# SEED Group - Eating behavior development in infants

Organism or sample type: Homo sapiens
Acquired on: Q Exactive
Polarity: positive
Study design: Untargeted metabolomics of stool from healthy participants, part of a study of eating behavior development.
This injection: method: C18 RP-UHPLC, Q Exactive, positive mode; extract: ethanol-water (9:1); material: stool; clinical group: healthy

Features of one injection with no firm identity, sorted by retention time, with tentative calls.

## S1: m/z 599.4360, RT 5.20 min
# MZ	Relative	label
448.3481	12
447.3464	45
233.1731	21
175.1327	83	C9H19O3+
159.1174	10
133.0858	33
121.1006	11
117.0908	282	C6H13O2+
115.0752	67	C6H11O2+
109.1009	12
101.0958	12
99.0802	22
97.0648	14
95.0855	22
93.0696	14
89.0596	61	C4H9O2+
87.0440	32
86.0963	11
81.0700	23
79.0543	12
69.0701	11
67.0545	13
60.0529	12
59.0495	999	C3H7O+
57.0339	105	C3H5O+
Assignment: [M+H]+ of C30H62O11; a weak lead is CC(O)COC(C)COC(C)COC(C)COC(C)COCC(C)OCC(C)OCC(C)OCC(C)OCC(C)O or something close to it. Likely class: Organooxygen compounds. Confidence 0.52.
Structure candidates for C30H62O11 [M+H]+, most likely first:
- PPG (10), CC(O)COC(C)COC(C)COC(C)COC(C)COC(C)COC(C)COC(C)COC(C)COC(C)CO 30%
- CC(O)COC(C)COC(C)COC(C)COC(C)COCC(C)OCC(C)OCC(C)OCC(C)OCC(C)O 13%
- something else 57%

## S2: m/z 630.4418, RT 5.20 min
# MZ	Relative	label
447.3465	42
268.0912	18
215.1639	15
189.1123	25
177.1124	24
175.1329	21
172.1411	144
171.1378	999	C10H19O2+
133.0858	105
132.0735	13
131.0702	543	C6H11O3+
127.1119	11
117.0908	66	C6H13O2+
115.0750	38
109.1011	14
103.0753	94	C5H11O2+
95.0856	10
95.0491	12
89.0596	213	C4H9O2+
87.0442	33
85.0647	17
81.0700	16
73.0286	18
67.0545	17
59.0495	506	C3H7O+
57.0703	61	C4H9+
57.0340	13
Assignment: [M+NH4]+ of C30H60O12; best candidate, uncertain: CCCCCCCC(=O)OCCOCCOCCOCCOCCOCCOCCOCCOCCOCCOCC. Confidence 0.63.
Structure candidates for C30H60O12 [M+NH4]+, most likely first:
- CCCCCCCC(=O)OCCOCCOCCOCCOCCOCCOCCOCCOCCOCCOCC 63%
- something else 37%

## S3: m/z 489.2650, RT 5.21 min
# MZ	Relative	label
489.2664	999	C22H42NaO10+ precursor
471.3047	8
447.3468	15
431.2612	138	C20H40NaO8+ (loss of C2H2O2)
421.1537	17
363.1623	130	C14H28NaO9+
305.1555	16	C12H26NaO7+
304.1090	50
215.1797	13	C16H23+
213.1635	13	C16H21+
199.1685	31	C12H23O2+
173.1319	19	C13H17+
159.1166	16	C12H15+
147.1165	16	C11H15+
145.1008	18	C11H13+
135.1164	8	C10H15+
133.1008	14
133.0857	25
131.0850	18	C10H11+
121.1009	15	C9H13+
119.0852	24	C9H11+
109.1010	19	C8H13+
107.0854	30	C8H11+
105.0695	18	C8H9+
103.0386	8	C4H7O3+
95.0855	38	C7H11+
93.0699	30	C7H9+
89.0596	44	C4H9O2+
85.0284	8	C4H5O2+
83.0854	8	C6H11+
81.0698	36	C6H9+
79.0542	19	C6H7+
69.0701	24	C5H9+
67.0544	19	C5H7+
57.0702	15	C4H9+
55.0547	13	C4H7+
Assignment: Ion C22H42NaO10+, likely [M+Na]+ of C22H42O10; structure open. A better scan would help confirm this. Confidence 0.88.
Structure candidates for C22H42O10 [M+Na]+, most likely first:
- CCCCCCCC(=O)OCCOCCOCCOCCOCCOCCOCC(=O)O 35%
- CCCCC(CC)C(=O)OCCOCCOCCOCCOCCOCCOCC(=O)O 23%
- something else 42%

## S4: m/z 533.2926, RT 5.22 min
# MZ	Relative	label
533.2925	999	C24H46NaO11+ precursor
476.2911	19
475.2873	180
407.1880	66	C16H32NaO10+
217.1588	51	C15H21O+
215.1429	18	C15H19O+
199.1687	24	C12H23O2+
199.1478	28	C15H19+
178.1225	15
173.1320	22	C13H17+
159.1168	63	C12H15+
157.1015	21	C12H13+
147.1170	20	C11H15+
145.1010	36	C11H13+
143.0849	17	C11H11+
135.1163	16	C10H15+
133.1007	23
133.0856	20
131.0854	40	C10H11+
121.1011	24	C9H13+
119.0855	33	C9H11+
117.0697	24	C9H9+
109.1009	19	C8H13+
107.0856	29	C8H11+
105.0698	34	C8H9+
99.0803	15	C6H11O+
95.0854	43	C7H11+
93.0698	30	C7H9+
91.0540	15	C7H7+
89.0595	39	C4H9O2+
85.0647	16	C5H9O+
81.0700	44	C6H9+
79.0543	22	C6H7+
71.0494	16	C4H7O+
69.0701	20	C5H9+
67.0544	19	C5H7+
Assignment: Ion C24H46NaO11+, likely [M+Na]+ of C24H46O11; structure open. A better scan would help confirm this. Confidence 0.74.
Structure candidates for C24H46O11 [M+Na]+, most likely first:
- CCCCCCCC(=O)OCCOCCOCCOCCOCCOCCOCCOCC(=O)O 36%
- CCCCC(CC)C(=O)OCCOCCOCCOCCOCCOCCOCCOCC(=O)O 9%
- something else 55%

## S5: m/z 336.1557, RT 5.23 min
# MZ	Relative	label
336.1541	132	C15H27ClNO5+ precursor
331.1686	31
313.1573	47
311.1426	15
303.1718	13
299.1521	39
283.1477	22
282.1440	13
281.1420	86
277.1402	14
263.1305	21
242.1383	70	C12H20NO4+ (loss of C3H7ClO)
201.0045	16
171.1377	30
162.0678	36
159.1165	13
147.1169	14
137.0554	18
136.0522	999	C5H11ClNO+
133.1010	17
126.0217	27
124.1119	281	C8H14N+
123.1167	112	C9H15+
121.1012	13
119.0854	15
109.1011	14
107.0854	15
105.0699	13
95.0855	26
93.0698	17
81.0700	41	C6H9+
79.0546	12
69.0700	14
67.0547	13
57.0703	22
56.0499	29
Assignment: Ion formula probably C15H27ClNO5+. Confidence 0.50.
Structure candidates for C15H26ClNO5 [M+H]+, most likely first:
- CC1(C)CC(OC(=O)CCC(=O)O)CC(C)(C)N1OCCCl (in silico) 15%
- something else 85%

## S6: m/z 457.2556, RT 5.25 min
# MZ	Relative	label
447.3461	19
421.2347	43	C20H38O7P+ (loss of 2 H2O)
412.1998	56
389.1844	50
365.2094	12
286.2451	84
285.2418	999	C17H33O3+
229.2159	16
211.2056	37
173.0211	20
159.1166	12
155.0102	136	C3H8O5P+
145.1010	10
137.1322	14
133.1014	13
131.0853	10
123.1166	31
121.1012	14
119.0852	14
111.1166	20
109.1011	54	C8H13+
107.0854	11
98.9840	61	H4O4P+
97.1010	27
95.0854	105	C7H11+
93.0698	20
89.0597	20
85.1011	62	C6H13+
83.0856	30
81.0699	63	C6H9+
71.0857	103	C5H11+
69.0701	42	C5H9+
67.0545	34
57.0703	113	C4H9+
57.0339	25
55.0548	15
Assignment: A weak lead: LPG 14:0, C20H41O9P, [M+H]+. Confidence 0.58.

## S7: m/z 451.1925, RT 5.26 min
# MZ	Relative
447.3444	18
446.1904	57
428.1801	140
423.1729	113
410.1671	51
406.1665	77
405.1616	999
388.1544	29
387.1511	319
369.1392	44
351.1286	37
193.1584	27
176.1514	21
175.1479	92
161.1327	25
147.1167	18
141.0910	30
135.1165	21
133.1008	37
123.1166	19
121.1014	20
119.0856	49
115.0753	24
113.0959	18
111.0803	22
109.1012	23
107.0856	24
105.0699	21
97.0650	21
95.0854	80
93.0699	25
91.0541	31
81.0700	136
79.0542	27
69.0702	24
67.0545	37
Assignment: Small ions: 95.0854 C7H11+, 81.0700 C6H9+.

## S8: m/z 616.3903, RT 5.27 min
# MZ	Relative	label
447.3449	15
215.1639	11
175.1328	18
172.1413	38
171.1378	999	C10H19O2+ from *CCOC(=O)CCCCCCC
147.0649	18
133.0858	36
131.0701	11
117.0909	50	C6H13O2+
115.0753	21
103.0752	16
103.0389	178	C4H7O3+ from *CCOCC(=O)O
89.0597	63	C4H9O2+
87.0440	40	C4H7O2+
59.0495	189	C3H7O+
57.0703	30
57.0339	22
Assignment: [M+NH4]+ of C28H54O13, probably CCCCCCCC(=O)OCCOCCOCCOCCOCCOCCOCCOCCOCCOCC(=O)O. Confidence 0.74.
Structure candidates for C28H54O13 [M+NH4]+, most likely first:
- CCCCCCCC(=O)OCCOCCOCCOCCOCCOCCOCCOCCOCCOCC(=O)O 74%
- CCCCC(CC)C(=O)OCCOCCOCCOCCOCCOCCOCCOCCOCCOCC(=O)O 4%
- something else 22%

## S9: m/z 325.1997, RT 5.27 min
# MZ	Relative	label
265.1407	428	C13H22NaO4+ (loss of C3H8O)
205.1586	361	C14H21O+
187.1478	387	C14H19+
169.1010	170	C13H13+
163.1479	182	C12H19+
161.1324	273	C12H17+
159.1166	224	C12H15+
149.0959	156	C10H13O+
147.1167	913	C11H15+
145.1010	535	C11H13+
143.0853	165	C11H11+
135.1167	276	C10H15+
135.0802	140	C9H11O+
133.1010	309
131.0853	471	C10H11+
129.0694	164	C10H9+
123.1166	621	C9H15+
123.0804	165	C8H11O+
121.1010	655	C9H13+
119.0854	639	C9H11+
117.0697	293	C9H9+
109.1011	172	C8H13+
107.0854	455	C8H11+
105.0697	592	C8H9+
97.0647	180	C6H9O+
95.0854	533	C7H11+
95.0490	390	C6H7O+
93.0698	644	C7H9+
91.0541	583	C7H7+
83.0492	126	C5H7O+
81.0699	999	C6H9+
79.0543	456	C6H7+
71.0494	259	C4H7O+
69.0701	162	C5H9+
67.0545	405	C5H7+
55.0547	135	C4H7+
Assignment: Ion formula probably C16H30NaO5+. A better scan would help confirm this. Confidence 0.72.

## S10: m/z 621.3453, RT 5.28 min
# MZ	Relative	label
305.2099	243	C19H29O3+
245.1899	643	C17H25O+
227.1796	563	C17H23+
199.1690	374	C12H23O2+
185.1324	587	C14H17+
173.1328	300	C13H17+
171.1167	465	C13H15+
171.1014	369	C9H15O3+
159.1169	433	C12H15+
157.1009	251	C12H13+
147.1166	351	C11H15+
145.1009	524	C11H13+
143.0854	422	C11H11+
135.1164	325	C10H15+
133.1006	301
133.0860	471
131.0853	542	C10H11+
129.0696	245	C10H9+
121.1010	383	C9H13+
119.0852	429	C9H11+
117.0696	316	C9H9+
111.0803	254	C7H11O+
109.0650	310	C7H9O+
107.0853	358	C8H11+
105.0700	374	C8H9+
103.0388	688	C4H7O3+
95.0854	520	C7H11+
93.0698	840	C7H9+
91.0542	411	C7H7+
89.0596	999	C4H9O2+
87.0440	703	C4H7O2+
83.0491	629	C5H7O+
81.0699	471	C6H9+
79.0543	443	C6H7+
69.0701	277	C5H9+
67.0545	392	C5H7+
Assignment: [M+Na]+ of C28H54O13; best candidate, uncertain: CCCCCCCC(=O)OCCOCCOCCOCCOCCOCCOCCOCCOCCOCC(=O)O. This ion alone may not settle the call. Confidence 0.70.

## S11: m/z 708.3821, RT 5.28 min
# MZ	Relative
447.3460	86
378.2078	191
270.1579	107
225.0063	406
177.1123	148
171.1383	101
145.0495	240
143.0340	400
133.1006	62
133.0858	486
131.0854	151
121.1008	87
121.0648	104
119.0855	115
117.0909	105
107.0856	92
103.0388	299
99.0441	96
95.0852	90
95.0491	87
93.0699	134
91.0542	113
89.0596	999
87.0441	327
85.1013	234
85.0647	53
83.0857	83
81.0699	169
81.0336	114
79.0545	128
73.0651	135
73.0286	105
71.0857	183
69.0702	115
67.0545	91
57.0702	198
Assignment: Small ions: 171.1383 C10H19O2+, 131.0854 C10H11+, 121.1008 C9H13+, 121.0648 C8H9O+, 119.0855 C9H11+, 117.0909 C6H13O2+, 107.0856 C8H11+, 103.0388 C4H7O3+, 99.0441 C5H7O2+, 95.0852 C7H11+, 95.0491 C6H7O+, 93.0699 C7H9+, 91.0542 C7H7+, 89.0596 C4H9O2+, 87.0441 C4H7O2+, 85.1013 C6H13+, 85.0647 C5H9O+, 83.0857 C6H11+, 81.0699 C6H9+, 81.0336 C5H5O+, 79.0545 C6H7+, 73.0651 C4H9O+, 73.0286 C3H5O2+, 71.0857 C5H11+, 69.0702 C5H9+, 67.0545 C5H7+, 57.0702 C4H9+. Often a marker: 89.0596 (polyethylene glycol unit); isomers are possible.

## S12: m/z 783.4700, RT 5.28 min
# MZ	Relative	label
783.4709	999	C36H72NaO16+ precursor
448.2455	142
447.2425	330	C18H39O12+
429.2336	63	C18H37O11+
159.1172	63	C12H15+
157.1015	110	C12H13+
149.0963	105	C10H13O+
147.0802	51	C10H11O+
145.1014	129	C11H13+
135.0801	56	C9H11O+
133.1013	55
133.0858	306
133.0648	51	C9H9O+
131.0855	176	C10H11+
129.0695	64	C10H9+
123.0801	123	C8H11O+
121.1010	60	C9H13+
121.0645	47	C8H9O+
119.0853	105	C9H11+
117.0697	132	C9H9+
107.0856	111	C8H11+
107.0490	65	C7H7O+
105.0700	222	C8H9+
97.0647	105	C6H9O+
95.0854	157	C7H11+
95.0492	172	C6H7O+
93.0700	232	C7H9+
91.0542	279	C7H7+
89.0597	400	C4H9O2+
87.0441	117	C4H7O2+
83.0491	208	C5H7O+
81.0699	249	C6H9+
81.0335	487	C5H5O+
79.0544	311	C6H7+
67.0546	148	C5H7+
55.0547	139	C4H7+
Assignment: [M+Na]+ of C36H72O16; best candidate, uncertain: CCCCCCCC(=O)OCCOCCOCCOCCOCCOCCOCCOCCOCCOCCOCCOCCOCCOCCO. This ion alone may not settle the call. Confidence 0.54.

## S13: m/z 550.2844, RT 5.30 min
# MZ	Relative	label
447.3462	14
233.1533	91	C15H21O2+
191.1426	14
174.1356	62
173.1323	999	C13H17+
146.1043	11
145.1010	226	C11H13+
144.0934	10
132.0880	12
131.0854	286	C10H11+
129.0696	11
119.0854	67	C9H11+
117.0697	210	C9H9+
107.0854	51	C8H11+
105.0697	63	C8H9+
95.0854	65	C7H11+
93.0698	61	C7H9+
91.0541	66	C7H7+
81.0699	47	C6H9+
79.0543	67	C6H7+
69.0701	31
67.0545	81	C5H7+
Assignment: Ion C25H44NO12+, likely [M+NH4]+ of C25H40O12; structure open. Confidence 0.79.

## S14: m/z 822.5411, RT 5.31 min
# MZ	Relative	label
447.3460	27
215.1646	17
177.1125	30
172.1414	35
171.1378	999	C10H19O2+ from *CCOC(=O)CCCCCCC
133.0859	125
131.0853	25
129.0698	13
123.0800	15
121.1010	12
121.0646	11
119.0855	14
117.0696	21
109.1009	13
107.0853	16
107.0490	20
105.0698	38
99.0440	11
97.0645	15
95.0854	18
95.0490	33
93.0699	34
91.0542	28
89.0596	247	C4H9O2+ from *CCOCCO
87.0439	36
83.0491	38
81.0698	22
81.0335	69	C5H5O+
79.0543	39
73.0649	10
71.0493	12
67.0544	19
57.0703	41	C4H9+ from *CCCC
55.0546	13
Assignment: [M+NH4]+ of C38H76O17, probably CCCCCCCC(=O)OCCOCCOCCOCCOCCOCCOCCOCCOCCOCCOCCOCCOCCOCCOCCO. Likely class: Fatty Acyls. Confidence 0.70.
Structure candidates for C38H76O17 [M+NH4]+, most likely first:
- CCCCCCCC(=O)OCCOCCOCCOCCOCCOCCOCCOCCOCCOCCOCCOCCOCCOCCOCCO 70%
- CCCCC(CC)C(=O)OCCOCCOCCOCCOCCOCCOCCOCCOCCOCCOCCOCCOCCOCCOCCO 4%
- something else 26%

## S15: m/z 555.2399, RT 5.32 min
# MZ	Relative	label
555.2398	444	C25H40NaO12+ precursor
496.2210	34
495.2190	331	C23H36NaO10+ (loss of C2H4O2)
447.3456	23
435.1972	152	C21H32NaO8+
375.1767	90	C19H28NaO6+
315.1553	52	C17H24NaO4+
233.1535	32
191.1426	29
174.1356	74
173.1323	999	C13H17+
171.1376	27
146.1045	23
145.1010	396	C11H13+
144.0936	21
143.0855	21
133.1010	30
132.0881	27
131.0853	532	C10H11+
129.0698	21
119.0853	130	C9H11+
117.0697	383	C9H9+
111.0802	24
109.0648	22
107.0854	127	C8H11+
105.0698	125	C8H9+
95.0854	125	C7H11+
93.0698	139	C7H9+
91.0541	154	C7H7+
89.0597	23
85.0647	27
83.0491	22
81.0699	107	C6H9+
79.0543	146	C6H7+
69.0701	63	C5H9+
67.0545	162	C5H7+
Assignment: Ion C25H40NaO12+, likely [M+Na]+ of C25H40O12; structure open. This ion alone may not settle the call. Confidence 0.72.

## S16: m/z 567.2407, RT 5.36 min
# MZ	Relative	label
567.2396	999	C26H40NaO12+ precursor
507.2199	323	C24H36NaO10+ (loss of C2H4O2)
447.1959	254
387.1775	234	C20H28NaO6+
327.1566	302	C18H24NaO4+
267.1347	344	C16H20NaO2+
245.1529	252	C16H21O2+
199.1477	91	C15H19+
185.1325	373	C14H17+
183.1166	92	C14H15+
171.1379	708	C10H19O2+
159.1164	85	C12H15+
157.1013	173	C12H13+
147.1167	97	C11H15+
145.1013	401	C11H13+
143.0856	228	C11H11+
133.0859	284
131.0850	218	C10H11+
129.0698	183	C10H9+
121.1009	128	C9H13+
119.0854	225	C9H11+
117.0699	162	C9H9+
109.1010	123	C8H13+
107.0851	163	C8H11+
105.0699	242	C8H9+
95.0854	176	C7H11+
93.0697	245	C7H9+
91.0540	146	C7H7+
89.0597	637	C4H9O2+
87.0441	253	C4H7O2+
85.0647	122	C5H9O+
81.0699	280	C6H9+
79.0542	152	C6H7+
67.0543	115	C5H7+
57.0703	87	C4H9+
55.0546	92	C4H7+
Assignment: Ion formula probably C26H40NaO12+. Confidence 0.59.
